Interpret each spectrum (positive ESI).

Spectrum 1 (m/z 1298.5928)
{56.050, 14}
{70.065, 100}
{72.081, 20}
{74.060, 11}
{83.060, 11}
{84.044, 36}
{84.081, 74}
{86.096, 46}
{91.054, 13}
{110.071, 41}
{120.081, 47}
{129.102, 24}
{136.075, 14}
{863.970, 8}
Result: Fragments with one fitting formula: 136.075 C8H10NO+, 129.102 C6H13N2O+, 120.081 C8H10N+, 110.071 C5H8N3+, 91.054 C7H7+, 86.096 C5H12N+, 84.081 C5H10N+, 84.044 C4H6NO+, 83.060 C4H7N2+, 74.060 C3H8NO+, 72.081 C4H10N+, 70.065 C4H8N+, 56.050 C3H6N+. Often a marker: 120.081 (phenylalanine immonium), 110.071 (histidine immonium), 86.096 (leucine or isoleucine immonium); isomers are possible. Formula: undetermined. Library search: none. Elutes at 292 s.

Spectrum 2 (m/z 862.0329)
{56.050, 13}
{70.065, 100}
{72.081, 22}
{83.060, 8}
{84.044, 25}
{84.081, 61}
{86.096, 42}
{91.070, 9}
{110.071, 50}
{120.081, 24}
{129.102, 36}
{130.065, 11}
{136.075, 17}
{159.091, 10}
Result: Fragments with one fitting formula: 159.091 C10H11N2+, 136.075 C8H10NO+, 130.065 C9H8N+, 129.102 C6H13N2O+, 120.081 C8H10N+, 110.071 C5H8N3+, 86.096 C5H12N+, 84.081 C5H10N+, 84.044 C4H6NO+, 83.060 C4H7N2+, 72.081 C4H10N+, 70.065 C4H8N+, 56.050 C3H6N+. Often a marker: 136.075 (tyrosine immonium), 120.081 (phenylalanine immonium), 110.071 (histidine immonium); isomers are possible. Formula: undetermined. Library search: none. Elutes at 293 s.

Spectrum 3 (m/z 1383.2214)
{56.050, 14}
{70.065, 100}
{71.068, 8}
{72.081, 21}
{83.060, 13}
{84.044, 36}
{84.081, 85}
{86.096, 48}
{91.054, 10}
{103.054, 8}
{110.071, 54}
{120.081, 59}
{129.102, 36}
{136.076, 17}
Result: Fragments with one fitting formula: 136.076 C8H10NO+, 129.102 C6H13N2O+, 120.081 C8H10N+, 110.071 C5H8N3+, 103.054 C8H7+, 91.054 C7H7+, 86.096 C5H12N+, 84.081 C5H10N+, 84.044 C4H6NO+, 83.060 C4H7N2+, 72.081 C4H10N+, 70.065 C4H8N+, 56.050 C3H6N+. Often a marker: 136.076 (tyrosine immonium), 120.081 (phenylalanine immonium), 110.071 (histidine immonium); isomers are possible. Formula: undetermined. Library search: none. Elutes at 293 s.

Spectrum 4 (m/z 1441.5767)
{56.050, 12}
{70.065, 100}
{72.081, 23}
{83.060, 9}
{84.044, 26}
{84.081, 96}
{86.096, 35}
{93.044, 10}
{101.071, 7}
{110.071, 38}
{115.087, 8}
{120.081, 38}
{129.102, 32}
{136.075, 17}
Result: Fragments with one fitting formula: 136.075 C8H10NO+, 129.102 C6H13N2O+, 120.081 C8H10N+, 115.087 C5H11N2O+, 110.071 C5H8N3+, 101.071 C4H9N2O+, 93.044 C5H5N2+, 86.096 C5H12N+, 84.081 C5H10N+, 84.044 C4H6NO+, 83.060 C4H7N2+, 72.081 C4H10N+, 70.065 C4H8N+, 56.050 C3H6N+. Often a marker: 136.075 (tyrosine immonium), 120.081 (phenylalanine immonium), 110.071 (histidine immonium); isomers are possible. Formula: undetermined. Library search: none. Elutes at 293 s.

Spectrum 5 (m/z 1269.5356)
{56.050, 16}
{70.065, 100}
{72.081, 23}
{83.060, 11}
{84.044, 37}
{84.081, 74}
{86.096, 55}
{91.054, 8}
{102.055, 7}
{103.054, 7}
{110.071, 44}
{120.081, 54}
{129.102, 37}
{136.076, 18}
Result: Fragments with one fitting formula: 136.076 C8H10NO+, 129.102 C6H13N2O+, 120.081 C8H10N+, 110.071 C5H8N3+, 103.054 C8H7+, 102.055 C4H8NO2+, 91.054 C7H7+, 86.096 C5H12N+, 84.081 C5H10N+, 84.044 C4H6NO+, 83.060 C4H7N2+, 72.081 C4H10N+, 70.065 C4H8N+, 56.050 C3H6N+. Often a marker: 136.076 (tyrosine immonium), 120.081 (phenylalanine immonium), 110.071 (histidine immonium); isomers are possible. Formula: undetermined. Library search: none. Elutes at 293 s.

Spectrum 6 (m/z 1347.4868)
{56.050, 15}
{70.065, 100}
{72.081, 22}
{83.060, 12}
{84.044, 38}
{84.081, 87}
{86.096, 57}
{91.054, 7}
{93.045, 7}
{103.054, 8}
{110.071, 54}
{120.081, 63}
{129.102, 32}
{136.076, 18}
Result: Fragments with one fitting formula: 136.076 C8H10NO+, 129.102 C6H13N2O+, 120.081 C8H10N+, 110.071 C5H8N3+, 103.054 C8H7+, 93.045 C5H5N2+, 91.054 C7H7+, 86.096 C5H12N+, 84.081 C5H10N+, 84.044 C4H6NO+, 83.060 C4H7N2+, 72.081 C4H10N+, 70.065 C4H8N+, 56.050 C3H6N+. Often a marker: 136.076 (tyrosine immonium), 120.081 (phenylalanine immonium), 110.071 (histidine immonium); isomers are possible. Formula: undetermined. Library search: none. Elutes at 294 s.

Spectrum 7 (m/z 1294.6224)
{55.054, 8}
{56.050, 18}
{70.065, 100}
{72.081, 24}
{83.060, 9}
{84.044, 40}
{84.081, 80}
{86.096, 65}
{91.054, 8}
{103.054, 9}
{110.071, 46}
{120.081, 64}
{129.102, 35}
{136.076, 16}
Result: Fragments with one fitting formula: 136.076 C8H10NO+, 129.102 C6H13N2O+, 120.081 C8H10N+, 110.071 C5H8N3+, 103.054 C8H7+, 91.054 C7H7+, 86.096 C5H12N+, 84.081 C5H10N+, 84.044 C4H6NO+, 83.060 C4H7N2+, 72.081 C4H10N+, 70.065 C4H8N+, 56.050 C3H6N+, 55.054 C4H7+. Often a marker: 136.076 (tyrosine immonium), 120.081 (phenylalanine immonium), 110.071 (histidine immonium); isomers are possible. Formula: undetermined. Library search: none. Elutes at 294 s.

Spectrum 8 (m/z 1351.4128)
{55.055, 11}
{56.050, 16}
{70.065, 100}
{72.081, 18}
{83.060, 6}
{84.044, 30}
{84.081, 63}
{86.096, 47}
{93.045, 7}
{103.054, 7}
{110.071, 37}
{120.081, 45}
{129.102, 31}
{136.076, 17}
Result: Fragments with one fitting formula: 136.076 C8H10NO+, 129.102 C6H13N2O+, 120.081 C8H10N+, 110.071 C5H8N3+, 103.054 C8H7+, 93.045 C5H5N2+, 86.096 C5H12N+, 84.081 C5H10N+, 84.044 C4H6NO+, 83.060 C4H7N2+, 72.081 C4H10N+, 70.065 C4H8N+, 56.050 C3H6N+, 55.055 C4H7+. Often a marker: 136.076 (tyrosine immonium), 120.081 (phenylalanine immonium), 110.071 (histidine immonium); isomers are possible. Formula: undetermined. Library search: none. Elutes at 294 s.

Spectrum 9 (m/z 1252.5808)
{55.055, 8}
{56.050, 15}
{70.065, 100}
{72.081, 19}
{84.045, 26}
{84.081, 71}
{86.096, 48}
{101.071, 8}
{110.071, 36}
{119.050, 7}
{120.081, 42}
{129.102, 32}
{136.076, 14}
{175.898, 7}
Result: Fragments with one fitting formula: 129.102 C6H13N2O+, 120.081 C8H10N+, 110.071 C5H8N3+, 101.071 C4H9N2O+, 86.096 C5H12N+, 84.081 C5H10N+, 84.045 C4H6NO+, 72.081 C4H10N+, 70.065 C4H8N+, 56.050 C3H6N+, 55.055 C4H7+. Often a marker: 120.081 (phenylalanine immonium), 110.071 (histidine immonium), 86.096 (leucine or isoleucine immonium); isomers are possible. Formula: undetermined. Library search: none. Elutes at 295 s.

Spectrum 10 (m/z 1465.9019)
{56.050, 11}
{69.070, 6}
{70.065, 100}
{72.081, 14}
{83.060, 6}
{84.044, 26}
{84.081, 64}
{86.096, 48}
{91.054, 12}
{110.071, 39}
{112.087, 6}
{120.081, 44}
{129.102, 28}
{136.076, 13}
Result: Fragments with one fitting formula: 136.076 C8H10NO+, 129.102 C6H13N2O+, 120.081 C8H10N+, 110.071 C5H8N3+, 91.054 C7H7+, 86.096 C5H12N+, 84.081 C5H10N+, 84.044 C4H6NO+, 83.060 C4H7N2+, 72.081 C4H10N+, 70.065 C4H8N+, 69.070 C5H9+, 56.050 C3H6N+. Often a marker: 120.081 (phenylalanine immonium), 110.071 (histidine immonium), 86.096 (leucine or isoleucine immonium); isomers are possible. Formula: undetermined. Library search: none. Elutes at 295 s.

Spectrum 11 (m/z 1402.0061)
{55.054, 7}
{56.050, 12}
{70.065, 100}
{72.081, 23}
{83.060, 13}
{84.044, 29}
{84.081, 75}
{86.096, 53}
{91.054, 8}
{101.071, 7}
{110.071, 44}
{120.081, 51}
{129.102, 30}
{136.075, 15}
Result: Fragments with one fitting formula: 136.075 C8H10NO+, 129.102 C6H13N2O+, 120.081 C8H10N+, 110.071 C5H8N3+, 101.071 C4H9N2O+, 91.054 C7H7+, 86.096 C5H12N+, 84.081 C5H10N+, 84.044 C4H6NO+, 83.060 C4H7N2+, 72.081 C4H10N+, 70.065 C4H8N+, 56.050 C3H6N+, 55.054 C4H7+. Often a marker: 136.075 (tyrosine immonium), 120.081 (phenylalanine immonium), 110.071 (histidine immonium); isomers are possible. Formula: undetermined. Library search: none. Elutes at 296 s.

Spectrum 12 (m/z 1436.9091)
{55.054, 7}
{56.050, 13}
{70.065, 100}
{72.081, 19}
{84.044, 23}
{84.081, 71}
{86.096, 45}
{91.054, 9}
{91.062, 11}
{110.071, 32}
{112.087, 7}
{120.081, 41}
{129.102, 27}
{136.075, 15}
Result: Fragments with one fitting formula: 136.075 C8H10NO+, 129.102 C6H13N2O+, 120.081 C8H10N+, 112.087 C5H10N3+, 110.071 C5H8N3+, 91.054 C7H7+, 86.096 C5H12N+, 84.081 C5H10N+, 84.044 C4H6NO+, 72.081 C4H10N+, 70.065 C4H8N+, 56.050 C3H6N+, 55.054 C4H7+. Often a marker: 120.081 (phenylalanine immonium), 110.071 (histidine immonium), 86.096 (leucine or isoleucine immonium); isomers are possible. Formula: undetermined. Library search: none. Elutes at 296 s.

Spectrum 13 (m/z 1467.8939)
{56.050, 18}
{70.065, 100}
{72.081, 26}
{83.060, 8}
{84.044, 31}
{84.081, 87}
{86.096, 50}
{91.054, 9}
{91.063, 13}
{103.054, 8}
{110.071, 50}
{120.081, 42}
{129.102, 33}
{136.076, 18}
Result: Fragments with one fitting formula: 136.076 C8H10NO+, 129.102 C6H13N2O+, 120.081 C8H10N+, 110.071 C5H8N3+, 103.054 C8H7+, 91.054 C7H7+, 86.096 C5H12N+, 84.081 C5H10N+, 84.044 C4H6NO+, 83.060 C4H7N2+, 72.081 C4H10N+, 70.065 C4H8N+, 56.050 C3H6N+. Often a marker: 136.076 (tyrosine immonium), 120.081 (phenylalanine immonium), 110.071 (histidine immonium); isomers are possible. Formula: undetermined. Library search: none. Elutes at 296 s.

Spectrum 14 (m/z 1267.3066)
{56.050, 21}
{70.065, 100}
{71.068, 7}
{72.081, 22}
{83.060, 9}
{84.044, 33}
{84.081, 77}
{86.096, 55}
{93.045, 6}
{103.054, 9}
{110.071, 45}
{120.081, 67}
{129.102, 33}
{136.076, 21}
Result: Fragments with one fitting formula: 136.076 C8H10NO+, 129.102 C6H13N2O+, 120.081 C8H10N+, 110.071 C5H8N3+, 103.054 C8H7+, 93.045 C5H5N2+, 86.096 C5H12N+, 84.081 C5H10N+, 84.044 C4H6NO+, 83.060 C4H7N2+, 72.081 C4H10N+, 70.065 C4H8N+, 56.050 C3H6N+. Often a marker: 136.076 (tyrosine immonium), 120.081 (phenylalanine immonium), 110.071 (histidine immonium); isomers are possible. Formula: undetermined. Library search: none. Elutes at 296 s.

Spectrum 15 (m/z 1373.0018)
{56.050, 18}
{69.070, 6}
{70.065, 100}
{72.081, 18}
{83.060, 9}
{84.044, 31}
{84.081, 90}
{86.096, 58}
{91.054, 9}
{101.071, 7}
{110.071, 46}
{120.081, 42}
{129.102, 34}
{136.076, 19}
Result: Fragments with one fitting formula: 136.076 C8H10NO+, 129.102 C6H13N2O+, 120.081 C8H10N+, 110.071 C5H8N3+, 101.071 C4H9N2O+, 91.054 C7H7+, 86.096 C5H12N+, 84.081 C5H10N+, 84.044 C4H6NO+, 83.060 C4H7N2+, 72.081 C4H10N+, 70.065 C4H8N+, 69.070 C5H9+, 56.050 C3H6N+. Often a marker: 136.076 (tyrosine immonium), 120.081 (phenylalanine immonium), 110.071 (histidine immonium); isomers are possible. Formula: undetermined. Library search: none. Elutes at 296 s.

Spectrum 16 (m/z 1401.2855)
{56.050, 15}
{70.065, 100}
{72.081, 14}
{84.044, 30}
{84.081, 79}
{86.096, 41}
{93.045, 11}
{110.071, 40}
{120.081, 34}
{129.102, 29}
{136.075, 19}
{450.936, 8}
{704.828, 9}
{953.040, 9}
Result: Fragments with one fitting formula: 136.075 C8H10NO+, 129.102 C6H13N2O+, 120.081 C8H10N+, 110.071 C5H8N3+, 93.045 C5H5N2+, 86.096 C5H12N+, 84.081 C5H10N+, 84.044 C4H6NO+, 72.081 C4H10N+, 70.065 C4H8N+, 56.050 C3H6N+. Often a marker: 136.075 (tyrosine immonium), 120.081 (phenylalanine immonium), 110.071 (histidine immonium); isomers are possible. Formula: undetermined. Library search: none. Elutes at 297 s.

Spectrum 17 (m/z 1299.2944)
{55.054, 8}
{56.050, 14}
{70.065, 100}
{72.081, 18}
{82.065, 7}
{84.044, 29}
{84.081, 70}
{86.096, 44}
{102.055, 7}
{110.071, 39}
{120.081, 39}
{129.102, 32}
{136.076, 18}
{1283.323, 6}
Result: Fragments with one fitting formula: 136.076 C8H10NO+, 129.102 C6H13N2O+, 120.081 C8H10N+, 110.071 C5H8N3+, 102.055 C4H8NO2+, 86.096 C5H12N+, 84.081 C5H10N+, 84.044 C4H6NO+, 82.065 C5H8N+, 72.081 C4H10N+, 70.065 C4H8N+, 56.050 C3H6N+, 55.054 C4H7+. Often a marker: 136.076 (tyrosine immonium), 120.081 (phenylalanine immonium), 110.071 (histidine immonium); isomers are possible. Formula: undetermined. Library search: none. Elutes at 297 s.

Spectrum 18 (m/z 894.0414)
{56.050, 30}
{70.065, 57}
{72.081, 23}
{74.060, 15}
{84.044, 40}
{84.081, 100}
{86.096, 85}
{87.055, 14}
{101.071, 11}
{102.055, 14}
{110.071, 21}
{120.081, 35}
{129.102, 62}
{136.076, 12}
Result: Fragments with one fitting formula: 136.076 C8H10NO+, 129.102 C6H13N2O+, 120.081 C8H10N+, 110.071 C5H8N3+, 102.055 C4H8NO2+, 101.071 C4H9N2O+, 87.055 C3H7N2O+, 86.096 C5H12N+, 84.081 C5H10N+, 84.044 C4H6NO+, 74.060 C3H8NO+, 72.081 C4H10N+, 70.065 C4H8N+, 56.050 C3H6N+. Often a marker: 120.081 (phenylalanine immonium), 110.071 (histidine immonium), 86.096 (leucine or isoleucine immonium); isomers are possible. Formula: undetermined. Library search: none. Elutes at 298 s.

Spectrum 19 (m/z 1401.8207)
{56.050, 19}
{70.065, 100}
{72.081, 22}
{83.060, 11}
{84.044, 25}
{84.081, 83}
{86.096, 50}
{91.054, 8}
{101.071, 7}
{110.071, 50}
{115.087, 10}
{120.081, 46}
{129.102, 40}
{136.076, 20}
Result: Fragments with one fitting formula: 136.076 C8H10NO+, 129.102 C6H13N2O+, 120.081 C8H10N+, 115.087 C5H11N2O+, 110.071 C5H8N3+, 101.071 C4H9N2O+, 91.054 C7H7+, 86.096 C5H12N+, 84.081 C5H10N+, 84.044 C4H6NO+, 83.060 C4H7N2+, 72.081 C4H10N+, 70.065 C4H8N+, 56.050 C3H6N+. Often a marker: 136.076 (tyrosine immonium), 120.081 (phenylalanine immonium), 110.071 (histidine immonium); isomers are possible. Formula: undetermined. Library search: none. Elutes at 298 s.

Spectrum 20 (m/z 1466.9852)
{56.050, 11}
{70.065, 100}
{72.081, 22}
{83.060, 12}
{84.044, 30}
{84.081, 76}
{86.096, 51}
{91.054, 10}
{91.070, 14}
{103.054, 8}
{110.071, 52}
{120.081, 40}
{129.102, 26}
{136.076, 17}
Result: Fragments with one fitting formula: 136.076 C8H10NO+, 129.102 C6H13N2O+, 120.081 C8H10N+, 110.071 C5H8N3+, 103.054 C8H7+, 91.054 C7H7+, 86.096 C5H12N+, 84.081 C5H10N+, 84.044 C4H6NO+, 83.060 C4H7N2+, 72.081 C4H10N+, 70.065 C4H8N+, 56.050 C3H6N+. Often a marker: 136.076 (tyrosine immonium), 120.081 (phenylalanine immonium), 110.071 (histidine immonium); isomers are possible. Formula: undetermined. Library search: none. Elutes at 298 s.

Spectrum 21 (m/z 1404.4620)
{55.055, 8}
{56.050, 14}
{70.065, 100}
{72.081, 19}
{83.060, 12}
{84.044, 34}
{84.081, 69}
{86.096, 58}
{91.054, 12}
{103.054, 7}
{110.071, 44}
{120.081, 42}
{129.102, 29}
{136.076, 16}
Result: Fragments with one fitting formula: 136.076 C8H10NO+, 129.102 C6H13N2O+, 120.081 C8H10N+, 110.071 C5H8N3+, 103.054 C8H7+, 91.054 C7H7+, 86.096 C5H12N+, 84.081 C5H10N+, 84.044 C4H6NO+, 83.060 C4H7N2+, 72.081 C4H10N+, 70.065 C4H8N+, 56.050 C3H6N+, 55.055 C4H7+. Often a marker: 136.076 (tyrosine immonium), 120.081 (phenylalanine immonium), 110.071 (histidine immonium); isomers are possible. Formula: undetermined. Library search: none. Elutes at 298 s.

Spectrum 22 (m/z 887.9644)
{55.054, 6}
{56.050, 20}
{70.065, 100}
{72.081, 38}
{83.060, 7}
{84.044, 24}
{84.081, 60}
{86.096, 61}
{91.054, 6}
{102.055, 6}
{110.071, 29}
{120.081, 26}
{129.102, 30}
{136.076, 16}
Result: Fragments with one fitting formula: 136.076 C8H10NO+, 129.102 C6H13N2O+, 120.081 C8H10N+, 110.071 C5H8N3+, 102.055 C4H8NO2+, 91.054 C7H7+, 86.096 C5H12N+, 84.081 C5H10N+, 84.044 C4H6NO+, 83.060 C4H7N2+, 72.081 C4H10N+, 70.065 C4H8N+, 56.050 C3H6N+, 55.054 C4H7+. Often a marker: 136.076 (tyrosine immonium), 120.081 (phenylalanine immonium), 110.071 (histidine immonium); isomers are possible. Formula: undetermined. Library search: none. Elutes at 299 s.

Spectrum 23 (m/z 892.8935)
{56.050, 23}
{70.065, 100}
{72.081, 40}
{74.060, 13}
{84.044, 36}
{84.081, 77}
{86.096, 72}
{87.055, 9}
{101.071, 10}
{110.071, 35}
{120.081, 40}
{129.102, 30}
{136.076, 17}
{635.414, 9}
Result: Fragments with one fitting formula: 136.076 C8H10NO+, 129.102 C6H13N2O+, 120.081 C8H10N+, 110.071 C5H8N3+, 101.071 C4H9N2O+, 87.055 C3H7N2O+, 86.096 C5H12N+, 84.081 C5H10N+, 84.044 C4H6NO+, 74.060 C3H8NO+, 72.081 C4H10N+, 70.065 C4H8N+, 56.050 C3H6N+. Often a marker: 136.076 (tyrosine immonium), 120.081 (phenylalanine immonium), 110.071 (histidine immonium); isomers are possible. Formula: undetermined. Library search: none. Elutes at 299 s.

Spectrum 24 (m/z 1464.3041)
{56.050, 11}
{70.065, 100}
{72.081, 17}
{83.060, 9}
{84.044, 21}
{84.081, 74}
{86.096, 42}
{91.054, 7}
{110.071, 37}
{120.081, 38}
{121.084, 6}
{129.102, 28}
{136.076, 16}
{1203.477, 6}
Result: Fragments with one fitting formula: 136.076 C8H10NO+, 129.102 C6H13N2O+, 120.081 C8H10N+, 110.071 C5H8N3+, 91.054 C7H7+, 86.096 C5H12N+, 84.081 C5H10N+, 84.044 C4H6NO+, 83.060 C4H7N2+, 72.081 C4H10N+, 70.065 C4H8N+, 56.050 C3H6N+. Often a marker: 136.076 (tyrosine immonium), 120.081 (phenylalanine immonium), 110.071 (histidine immonium); isomers are possible. Formula: undetermined. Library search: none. Elutes at 299 s.

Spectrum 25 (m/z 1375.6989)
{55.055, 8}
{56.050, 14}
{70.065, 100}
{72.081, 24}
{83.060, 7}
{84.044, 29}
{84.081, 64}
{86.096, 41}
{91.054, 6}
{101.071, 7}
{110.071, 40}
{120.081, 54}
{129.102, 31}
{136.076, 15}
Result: Fragments with one fitting formula: 136.076 C8H10NO+, 129.102 C6H13N2O+, 120.081 C8H10N+, 110.071 C5H8N3+, 101.071 C4H9N2O+, 91.054 C7H7+, 86.096 C5H12N+, 84.081 C5H10N+, 84.044 C4H6NO+, 83.060 C4H7N2+, 72.081 C4H10N+, 70.065 C4H8N+, 56.050 C3H6N+, 55.055 C4H7+. Often a marker: 120.081 (phenylalanine immonium), 110.071 (histidine immonium), 86.096 (leucine or isoleucine immonium); isomers are possible. Formula: undetermined. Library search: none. Elutes at 299 s.

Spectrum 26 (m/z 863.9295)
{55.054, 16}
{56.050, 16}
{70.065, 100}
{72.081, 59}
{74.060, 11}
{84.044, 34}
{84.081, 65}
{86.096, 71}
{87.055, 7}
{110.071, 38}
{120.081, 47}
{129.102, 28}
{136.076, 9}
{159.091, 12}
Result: Fragments with one fitting formula: 159.091 C10H11N2+, 136.076 C8H10NO+, 129.102 C6H13N2O+, 120.081 C8H10N+, 110.071 C5H8N3+, 87.055 C3H7N2O+, 86.096 C5H12N+, 84.081 C5H10N+, 84.044 C4H6NO+, 74.060 C3H8NO+, 72.081 C4H10N+, 70.065 C4H8N+, 56.050 C3H6N+, 55.054 C4H7+. Often a marker: 120.081 (phenylalanine immonium), 110.071 (histidine immonium), 86.096 (leucine or isoleucine immonium); isomers are possible. Formula: undetermined. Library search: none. Elutes at 302 s.

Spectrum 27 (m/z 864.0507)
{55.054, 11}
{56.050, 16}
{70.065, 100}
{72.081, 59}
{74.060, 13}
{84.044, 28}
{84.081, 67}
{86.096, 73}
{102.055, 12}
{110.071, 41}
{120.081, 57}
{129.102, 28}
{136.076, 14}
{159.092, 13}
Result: Fragments with one fitting formula: 159.092 C10H11N2+, 136.076 C8H10NO+, 129.102 C6H13N2O+, 120.081 C8H10N+, 110.071 C5H8N3+, 102.055 C4H8NO2+, 86.096 C5H12N+, 84.081 C5H10N+, 84.044 C4H6NO+, 74.060 C3H8NO+, 72.081 C4H10N+, 70.065 C4H8N+, 56.050 C3H6N+, 55.054 C4H7+. Often a marker: 120.081 (phenylalanine immonium), 110.071 (histidine immonium), 86.096 (leucine or isoleucine immonium); isomers are possible. Formula: undetermined. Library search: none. Elutes at 302 s.

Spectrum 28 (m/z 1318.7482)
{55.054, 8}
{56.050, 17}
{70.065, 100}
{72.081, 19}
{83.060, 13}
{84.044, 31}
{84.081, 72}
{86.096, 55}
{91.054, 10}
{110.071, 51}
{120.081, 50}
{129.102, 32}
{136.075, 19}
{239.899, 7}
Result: Fragments with one fitting formula: 136.075 C8H10NO+, 129.102 C6H13N2O+, 120.081 C8H10N+, 110.071 C5H8N3+, 91.054 C7H7+, 86.096 C5H12N+, 84.081 C5H10N+, 84.044 C4H6NO+, 83.060 C4H7N2+, 72.081 C4H10N+, 70.065 C4H8N+, 56.050 C3H6N+, 55.054 C4H7+. Often a marker: 136.075 (tyrosine immonium), 120.081 (phenylalanine immonium), 110.071 (histidine immonium); isomers are possible. Formula: undetermined. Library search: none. Elutes at 303 s.

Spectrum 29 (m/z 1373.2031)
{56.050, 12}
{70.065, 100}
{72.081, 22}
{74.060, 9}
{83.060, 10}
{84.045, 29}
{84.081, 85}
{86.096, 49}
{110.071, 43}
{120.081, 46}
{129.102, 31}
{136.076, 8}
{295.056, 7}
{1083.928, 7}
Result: Fragments with one fitting formula: 136.076 C8H10NO+, 129.102 C6H13N2O+, 120.081 C8H10N+, 110.071 C5H8N3+, 86.096 C5H12N+, 84.081 C5H10N+, 84.045 C4H6NO+, 83.060 C4H7N2+, 74.060 C3H8NO+, 72.081 C4H10N+, 70.065 C4H8N+, 56.050 C3H6N+. Often a marker: 120.081 (phenylalanine immonium), 110.071 (histidine immonium), 86.096 (leucine or isoleucine immonium); isomers are possible. Formula: undetermined. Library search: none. Elutes at 306 s.

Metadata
Species: Mus musculus
Acquired on: Q Exactive
Preparation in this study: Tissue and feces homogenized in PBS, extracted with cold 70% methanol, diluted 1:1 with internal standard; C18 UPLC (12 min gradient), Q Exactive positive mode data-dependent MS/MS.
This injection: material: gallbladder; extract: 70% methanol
Study: BAAT knockout mouse metabolome
